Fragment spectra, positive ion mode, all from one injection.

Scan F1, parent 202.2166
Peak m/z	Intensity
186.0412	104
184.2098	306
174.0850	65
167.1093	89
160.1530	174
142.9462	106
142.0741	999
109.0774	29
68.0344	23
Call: Ion formula probably C12H28NO+. Some main peaks are unassigned, so the spectrum may be mixed. Retention 4477 s.

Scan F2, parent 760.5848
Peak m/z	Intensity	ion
743.7595	27
742.8880	61
741.9081	30
184.0154	999	C7H7NO3P+
Call: Probably PC 34:1, C42H82NO8P, as [M+H]+. (p = 0.82). Retention 4475 s.

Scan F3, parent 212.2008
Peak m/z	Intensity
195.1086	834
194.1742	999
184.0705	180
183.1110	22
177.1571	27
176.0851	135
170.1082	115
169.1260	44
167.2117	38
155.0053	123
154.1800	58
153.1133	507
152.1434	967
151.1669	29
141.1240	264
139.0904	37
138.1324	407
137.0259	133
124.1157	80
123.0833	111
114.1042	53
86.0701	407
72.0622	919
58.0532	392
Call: Ion formula probably C13H26NO+. Some main peaks are unassigned, so the spectrum may be mixed. Retention 4500 s.

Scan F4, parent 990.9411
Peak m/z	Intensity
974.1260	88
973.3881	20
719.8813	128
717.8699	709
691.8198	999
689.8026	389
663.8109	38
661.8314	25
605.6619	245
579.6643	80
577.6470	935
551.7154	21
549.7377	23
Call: Ion formula probably C63H124NO6+. Retention 4469 s.

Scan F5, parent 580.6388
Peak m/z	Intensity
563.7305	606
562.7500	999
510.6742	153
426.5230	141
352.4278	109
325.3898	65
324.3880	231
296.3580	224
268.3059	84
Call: Likely inorganic or metal-containing ion. (p = 0.80). Retention 4458 s.

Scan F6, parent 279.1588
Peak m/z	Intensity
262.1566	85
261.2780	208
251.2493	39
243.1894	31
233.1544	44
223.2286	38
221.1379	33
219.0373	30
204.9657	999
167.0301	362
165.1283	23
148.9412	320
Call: Composition C16H23O4+; not identified further. This scan alone may not settle the call. Some main peaks are unassigned, so the spectrum may be mixed. Retention 4495 s.

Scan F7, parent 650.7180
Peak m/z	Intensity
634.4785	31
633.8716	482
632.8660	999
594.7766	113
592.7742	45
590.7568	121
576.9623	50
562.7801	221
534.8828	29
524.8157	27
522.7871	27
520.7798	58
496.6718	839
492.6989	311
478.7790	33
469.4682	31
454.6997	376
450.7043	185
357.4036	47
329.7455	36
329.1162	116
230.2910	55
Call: Likely inorganic or metal-containing ion. (p = 0.65). Retention 4491 s.

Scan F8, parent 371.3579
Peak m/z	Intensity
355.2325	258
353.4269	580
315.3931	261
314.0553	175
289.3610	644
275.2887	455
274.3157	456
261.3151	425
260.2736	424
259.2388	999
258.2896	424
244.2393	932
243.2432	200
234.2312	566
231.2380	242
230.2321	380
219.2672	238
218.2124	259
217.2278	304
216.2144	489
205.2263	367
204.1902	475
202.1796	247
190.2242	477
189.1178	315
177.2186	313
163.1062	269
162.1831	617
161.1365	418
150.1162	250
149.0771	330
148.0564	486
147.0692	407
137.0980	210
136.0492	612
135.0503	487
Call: Ion formula probably C27H45+. The selected precursor is its M+2 isotope peak. Retention 4465 s.

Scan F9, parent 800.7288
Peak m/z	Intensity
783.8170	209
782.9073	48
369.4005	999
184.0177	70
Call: Ion formula probably C55H94NO2+. This scan alone may not settle the call. Some main peaks are unassigned, so the spectrum may be mixed. Retention 4472 s.

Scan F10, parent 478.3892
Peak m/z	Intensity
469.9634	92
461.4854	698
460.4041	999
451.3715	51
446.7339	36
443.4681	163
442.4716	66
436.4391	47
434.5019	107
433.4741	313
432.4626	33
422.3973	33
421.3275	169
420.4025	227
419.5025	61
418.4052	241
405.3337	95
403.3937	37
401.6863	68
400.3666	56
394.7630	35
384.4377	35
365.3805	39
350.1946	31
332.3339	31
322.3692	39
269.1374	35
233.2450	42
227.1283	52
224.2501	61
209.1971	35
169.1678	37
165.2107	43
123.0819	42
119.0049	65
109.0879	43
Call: Ion formula probably C29H52NO4+. This scan alone may not settle the call. Some main peaks are unassigned, so the spectrum may be mixed. Retention 4484 s.

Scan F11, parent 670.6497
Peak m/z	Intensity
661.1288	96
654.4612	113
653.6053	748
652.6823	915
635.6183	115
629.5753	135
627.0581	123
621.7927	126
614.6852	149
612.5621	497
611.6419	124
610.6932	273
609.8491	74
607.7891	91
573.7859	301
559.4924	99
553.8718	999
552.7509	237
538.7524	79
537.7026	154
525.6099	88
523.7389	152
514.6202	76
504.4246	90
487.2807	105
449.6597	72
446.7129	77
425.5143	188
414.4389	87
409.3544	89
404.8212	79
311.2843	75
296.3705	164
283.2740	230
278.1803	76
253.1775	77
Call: Composition C45H84NO2+; not identified further. This scan alone may not settle the call. Retention 4464 s.

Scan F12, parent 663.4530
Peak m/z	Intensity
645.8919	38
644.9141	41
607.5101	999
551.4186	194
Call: Composition C42H64O4P+; not identified further. This scan alone may not settle the call. Some main peaks are unassigned, so the spectrum may be mixed. Retention 4499 s.

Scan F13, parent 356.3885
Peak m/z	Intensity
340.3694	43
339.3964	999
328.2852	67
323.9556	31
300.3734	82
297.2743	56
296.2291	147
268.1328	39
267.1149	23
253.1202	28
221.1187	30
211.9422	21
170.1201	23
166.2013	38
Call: Ion formula probably C23H50NO+. This scan alone may not settle the call. Some main peaks are unassigned, so the spectrum may be mixed. Retention 4489 s.

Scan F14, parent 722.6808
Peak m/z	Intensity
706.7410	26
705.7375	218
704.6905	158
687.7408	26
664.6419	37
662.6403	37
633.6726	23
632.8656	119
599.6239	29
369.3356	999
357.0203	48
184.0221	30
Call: Ion formula probably C49H88NO2+. This scan alone may not settle the call. Retention 4459 s.

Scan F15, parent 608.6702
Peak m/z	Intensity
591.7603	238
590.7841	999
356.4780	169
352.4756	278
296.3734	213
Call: Ion formula probably C41H86NO+. This scan alone may not settle the call. Retention 4463 s.

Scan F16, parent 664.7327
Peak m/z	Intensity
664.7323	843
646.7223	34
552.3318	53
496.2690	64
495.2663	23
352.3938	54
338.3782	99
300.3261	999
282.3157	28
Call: Likely inorganic or metal-containing ion. This scan alone may not settle the call. (p = 0.78). Retention 4489 s.

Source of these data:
Source: Homo sapiens
Acquired on: LTQ Orbitrap Velos
Study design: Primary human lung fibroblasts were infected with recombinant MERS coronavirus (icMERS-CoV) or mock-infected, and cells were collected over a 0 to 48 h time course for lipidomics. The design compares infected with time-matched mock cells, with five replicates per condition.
Preparation in this study: MPLEx chloroform/methanol extraction of cells; lipid (organic) phase dried and analysed by LC-MS/MS on an LTQ Orbitrap Velos, HSS T3 column, positive mode.
Material: primary lung fibroblasts
Method: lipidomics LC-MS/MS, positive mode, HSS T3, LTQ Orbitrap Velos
Treatment: icMERS-CoV infection
Time: 36 h
Project: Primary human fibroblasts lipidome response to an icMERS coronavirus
